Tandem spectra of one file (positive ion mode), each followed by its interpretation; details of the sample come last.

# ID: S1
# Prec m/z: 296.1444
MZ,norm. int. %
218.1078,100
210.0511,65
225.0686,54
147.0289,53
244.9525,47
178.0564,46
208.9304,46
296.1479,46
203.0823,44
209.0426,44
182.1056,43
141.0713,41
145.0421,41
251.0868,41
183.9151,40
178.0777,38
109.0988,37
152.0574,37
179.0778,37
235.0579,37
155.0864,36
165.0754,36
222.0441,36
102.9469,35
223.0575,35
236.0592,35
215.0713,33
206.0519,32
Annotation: Tentatively Dosulepin, CN(C)CCC=C1c2ccccc2CSc2ccccc21 (C19H21NS, [M+H]+). Much of the strong signal is not assigned to this ion. Elutes at 4.2 min.

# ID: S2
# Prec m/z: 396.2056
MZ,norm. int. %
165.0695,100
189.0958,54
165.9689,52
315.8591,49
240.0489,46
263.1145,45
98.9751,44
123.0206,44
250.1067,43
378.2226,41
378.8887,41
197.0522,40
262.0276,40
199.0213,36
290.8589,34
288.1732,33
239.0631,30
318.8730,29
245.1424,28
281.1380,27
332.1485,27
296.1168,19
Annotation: Likely Spiperone, O=C(CCCN1CCC2(CC1)C(=O)NCN2c1ccccc1)c1ccc(F)cc1 (C23H26FN3O2, [M+H]+). Elutes at 4.0 min.
Ranked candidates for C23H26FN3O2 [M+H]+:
- Spiperone, O=C(CCCN1CCC2(CC1)C(=O)NCN2c1ccccc1)c1ccc(F)cc1: 84%
- other: 16%
Peak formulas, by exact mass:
- 197.0522 C12H6FN2+
- 239.0631 C14H8FN2O+
- 245.1424 C15H18FN2+
- 263.1145 C17H15N2O+
- 296.1168 C17H15FN3O+

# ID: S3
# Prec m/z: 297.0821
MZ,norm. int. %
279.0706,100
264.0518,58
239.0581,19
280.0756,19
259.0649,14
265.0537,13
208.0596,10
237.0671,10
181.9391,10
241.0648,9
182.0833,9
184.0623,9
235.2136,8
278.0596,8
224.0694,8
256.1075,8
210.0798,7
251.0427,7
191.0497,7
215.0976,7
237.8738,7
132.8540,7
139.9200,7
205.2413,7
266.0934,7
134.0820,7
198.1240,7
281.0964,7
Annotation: Likely Flunixin, Cc1c(Nc2ncccc2C(=O)O)cccc1C(F)(F)F (C14H11F3N2O2, [M+H]+). Elutes at 4.7 min.
Ranked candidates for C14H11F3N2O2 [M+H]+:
- Flunixin, Cc1c(Nc2ncccc2C(=O)O)cccc1C(F)(F)F: 85%
- other: 15%
Peak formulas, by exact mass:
- 191.0497 C11H8FO2+
- 208.0596 C8H9F3NO2+ loss of C6H3N
- 215.0976 C13H12FN2+ loss of CF2O2
- 224.0694 C12H9F3N+ loss of C2H3NO2
- 251.0427 C12H6F3N2O+ loss of C2H6O
- 259.0649 C14H9F2N2O+ loss of H3FO
- 279.0706 C14H10F3N2O+ loss of H2O

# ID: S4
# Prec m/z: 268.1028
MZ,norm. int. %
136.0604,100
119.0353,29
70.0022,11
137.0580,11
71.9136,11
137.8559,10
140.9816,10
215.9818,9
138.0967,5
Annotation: Likely Adenosine, Nc1ncnc2c1ncn2C1OC(CO)C(O)C1O (C10H13N5O4, [M+H]+). Elutes at 0.7 min.
Ranked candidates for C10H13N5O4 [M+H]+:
- Adenosine, Nc1ncnc2c1ncn2C1OC(CO)C(O)C1O: 75%
- other: 25%

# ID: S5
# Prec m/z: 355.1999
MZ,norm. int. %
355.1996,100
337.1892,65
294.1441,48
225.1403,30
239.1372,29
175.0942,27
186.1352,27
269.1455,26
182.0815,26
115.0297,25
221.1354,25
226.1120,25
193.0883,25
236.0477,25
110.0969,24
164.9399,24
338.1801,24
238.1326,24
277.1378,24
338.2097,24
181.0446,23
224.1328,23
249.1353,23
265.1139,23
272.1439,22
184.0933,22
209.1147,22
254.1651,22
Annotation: Ion formula probably C21H27N2O3+. A better scan would help confirm this. Elutes at 3.6 min.

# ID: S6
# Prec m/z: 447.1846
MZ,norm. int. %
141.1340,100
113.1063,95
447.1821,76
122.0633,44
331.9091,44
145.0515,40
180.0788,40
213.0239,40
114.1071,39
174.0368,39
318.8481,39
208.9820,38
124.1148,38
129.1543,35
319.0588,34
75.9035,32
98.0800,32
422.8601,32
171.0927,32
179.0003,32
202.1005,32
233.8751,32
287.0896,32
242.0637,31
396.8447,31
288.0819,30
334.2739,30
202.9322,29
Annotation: Ion formula probably C22H31N4O2S2+. Elutes at 4.0 min.
Peak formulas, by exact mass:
- 113.1063 C6H13N2+
- 122.0633 C4H12NOS+
- 145.0515 C7H5N4+
- 174.0368 C10H8NS+
- 202.1005 C8H16N3OS+
- 208.9820 C8H5N2OS2+
- 319.0588 C15H15N2O2S2+
- 447.1821 C22H31N4O2S2+ (precursor)

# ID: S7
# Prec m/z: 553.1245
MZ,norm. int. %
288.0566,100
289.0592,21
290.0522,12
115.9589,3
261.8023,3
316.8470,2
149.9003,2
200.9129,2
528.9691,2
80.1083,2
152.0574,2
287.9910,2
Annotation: Tentatively NCCNC(=O)c1ncsc1-c1cccc(F)c1 (C12H12FN3OS, [2M+Na]+). Another ion of the same compound would help confirm this. Elutes at 3.3 min.

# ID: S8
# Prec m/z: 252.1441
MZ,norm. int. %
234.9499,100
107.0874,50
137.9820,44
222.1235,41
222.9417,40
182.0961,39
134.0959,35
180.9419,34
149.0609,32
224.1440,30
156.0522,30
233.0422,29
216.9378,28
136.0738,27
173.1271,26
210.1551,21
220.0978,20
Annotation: Ion formula C11H18N5O2+; adduct and structure open. A better scan would help confirm this. Much of the strong signal is not assigned to this ion. Elutes at 4.3 min.

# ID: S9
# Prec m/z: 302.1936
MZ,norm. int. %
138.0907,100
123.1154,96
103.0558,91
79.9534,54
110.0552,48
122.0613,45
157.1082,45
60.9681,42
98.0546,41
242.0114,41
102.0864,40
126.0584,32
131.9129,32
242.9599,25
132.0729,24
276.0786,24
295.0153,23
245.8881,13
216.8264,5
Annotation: Ion formula probably C15H28NO5+. A better scan would help confirm this. Much of the strong signal is not assigned to this ion. Elutes at 2.7 min.

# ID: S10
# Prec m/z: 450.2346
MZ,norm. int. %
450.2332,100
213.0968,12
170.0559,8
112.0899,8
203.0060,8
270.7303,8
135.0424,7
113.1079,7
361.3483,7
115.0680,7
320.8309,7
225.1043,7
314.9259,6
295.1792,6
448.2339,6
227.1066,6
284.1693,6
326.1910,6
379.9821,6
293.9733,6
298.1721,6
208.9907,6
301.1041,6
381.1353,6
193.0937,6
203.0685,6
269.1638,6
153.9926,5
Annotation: [M+Na]+ of C24H33N3O4; probably Ranolazine, COc1ccccc1OCC(O)CN1CCN(CC(=O)Nc2c(C)cccc2C)CC1 or a near isomer. Another ion of the same compound would help confirm this. Elutes at 3.8 min.
Peak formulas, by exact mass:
- 113.1079 C6H13N2+
- 193.0937 C8H14N2NaO2+
- 225.1043 C14H13N2O+
- 227.1066 C15H15O2+
- 450.2332 C24H33N3NaO4+ (precursor)

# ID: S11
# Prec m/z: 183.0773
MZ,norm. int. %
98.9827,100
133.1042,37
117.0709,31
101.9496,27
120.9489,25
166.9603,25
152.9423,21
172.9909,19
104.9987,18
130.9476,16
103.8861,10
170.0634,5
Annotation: Ion formula probably C6H16O4P+. A better scan would help confirm this. Much of the strong signal is not assigned to this ion. Elutes at 3.7 min.

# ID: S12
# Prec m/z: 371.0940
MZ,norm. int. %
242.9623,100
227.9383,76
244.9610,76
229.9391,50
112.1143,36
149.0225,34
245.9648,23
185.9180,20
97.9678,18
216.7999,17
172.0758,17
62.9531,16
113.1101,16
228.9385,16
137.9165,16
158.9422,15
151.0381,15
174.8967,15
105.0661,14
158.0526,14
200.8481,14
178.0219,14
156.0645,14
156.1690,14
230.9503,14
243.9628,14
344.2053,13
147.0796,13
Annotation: Ion formula probably C16H24BrN2O3+. Elutes at 3.4 min.

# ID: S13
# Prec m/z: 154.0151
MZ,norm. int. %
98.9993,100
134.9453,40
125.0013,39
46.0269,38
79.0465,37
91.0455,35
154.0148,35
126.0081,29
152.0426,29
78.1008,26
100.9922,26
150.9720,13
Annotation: Tentatively 5-Chlorobenzotriazole, Clc1ccc2n[nH]nc2c1 (C6H4ClN3, [M+H]+). Much of the strong signal is not assigned to this ion. Elutes at 3.7 min.

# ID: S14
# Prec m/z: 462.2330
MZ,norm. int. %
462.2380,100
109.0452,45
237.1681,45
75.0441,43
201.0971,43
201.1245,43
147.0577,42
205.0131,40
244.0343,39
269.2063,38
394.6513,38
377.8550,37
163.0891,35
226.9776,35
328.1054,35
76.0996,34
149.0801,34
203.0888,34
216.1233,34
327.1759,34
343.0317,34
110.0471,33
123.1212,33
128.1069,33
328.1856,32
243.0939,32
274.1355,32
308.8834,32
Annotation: Tentatively pimozide, O=c1[nH]c2ccccc2n1C1CCN(CCCC(c2ccc(F)cc2)c2ccc(F)cc2)CC1 (C28H29F2N3O, [M+H]+). Elutes at 4.5 min.

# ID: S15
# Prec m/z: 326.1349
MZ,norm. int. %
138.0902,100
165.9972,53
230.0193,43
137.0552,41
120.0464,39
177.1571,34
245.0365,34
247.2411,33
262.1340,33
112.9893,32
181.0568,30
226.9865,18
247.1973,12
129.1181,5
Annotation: Ion formula probably C17H21NNaO4+. Another ion of the same compound would help confirm this. Much of the strong signal is not assigned to this ion. Elutes at 2.9 min.

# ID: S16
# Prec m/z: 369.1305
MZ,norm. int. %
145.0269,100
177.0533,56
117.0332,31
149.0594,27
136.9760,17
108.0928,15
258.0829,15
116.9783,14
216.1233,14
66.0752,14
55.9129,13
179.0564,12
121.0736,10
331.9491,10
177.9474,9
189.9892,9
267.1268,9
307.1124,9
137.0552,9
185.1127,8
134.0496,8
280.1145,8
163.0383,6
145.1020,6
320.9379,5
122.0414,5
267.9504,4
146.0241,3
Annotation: Ion C21H21O6+, likely [M+H]+ of C21H20O6; structure open. Elutes at 4.4 min.
Peak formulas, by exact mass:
- 117.0332 C8H5O+
- 145.0269 C9H5O2+
- 145.1020 C11H13+
- 149.0594 C9H9O2+
- 163.0383 C9H7O3+
- 177.0533 C10H9O3+

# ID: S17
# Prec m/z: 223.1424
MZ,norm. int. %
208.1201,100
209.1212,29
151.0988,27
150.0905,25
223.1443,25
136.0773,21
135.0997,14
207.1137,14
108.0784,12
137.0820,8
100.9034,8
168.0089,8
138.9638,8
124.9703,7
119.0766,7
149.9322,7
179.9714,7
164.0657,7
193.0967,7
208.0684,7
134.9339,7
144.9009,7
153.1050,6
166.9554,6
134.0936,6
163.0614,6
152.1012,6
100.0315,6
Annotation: Ion formula probably C12H19N2O2+. Elutes at 2.7 min.
Peak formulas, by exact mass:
- 150.0905 C9H12NO+ loss of C3H7NO
- 193.0967 C10H13N2O2+ loss of C2H6
- 207.1137 C11H15N2O2+ loss of CH4
- 223.1443 C12H19N2O2+ (precursor)

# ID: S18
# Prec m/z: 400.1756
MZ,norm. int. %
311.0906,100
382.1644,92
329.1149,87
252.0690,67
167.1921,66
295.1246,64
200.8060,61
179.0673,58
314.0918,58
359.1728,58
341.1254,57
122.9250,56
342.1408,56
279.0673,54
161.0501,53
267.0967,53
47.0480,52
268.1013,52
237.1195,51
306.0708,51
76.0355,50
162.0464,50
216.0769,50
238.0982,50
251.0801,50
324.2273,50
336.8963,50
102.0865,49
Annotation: Ion formula C22H26NO6+; adduct and structure open. A better scan would help confirm this. Much of the strong signal is not assigned to this ion. Elutes at 3.9 min.

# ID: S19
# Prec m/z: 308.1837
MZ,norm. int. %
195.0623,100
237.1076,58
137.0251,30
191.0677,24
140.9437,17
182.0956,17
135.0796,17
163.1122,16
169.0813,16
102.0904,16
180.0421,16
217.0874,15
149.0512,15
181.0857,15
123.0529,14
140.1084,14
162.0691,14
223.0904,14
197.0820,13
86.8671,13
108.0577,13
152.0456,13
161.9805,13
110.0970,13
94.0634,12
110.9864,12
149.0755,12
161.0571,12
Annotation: Ion formula C17H26NO4+; adduct and structure open. Much of the strong signal is not assigned to this ion. Elutes at 3.5 min.

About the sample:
MS platform: maXis
Preparation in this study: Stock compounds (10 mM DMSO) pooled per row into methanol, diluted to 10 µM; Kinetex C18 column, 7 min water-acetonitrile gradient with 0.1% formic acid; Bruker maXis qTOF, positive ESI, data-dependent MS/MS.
Run type: standard
Extract: methanol
Dose: 10 µM
Study: NIH Pharmacologically Active Library
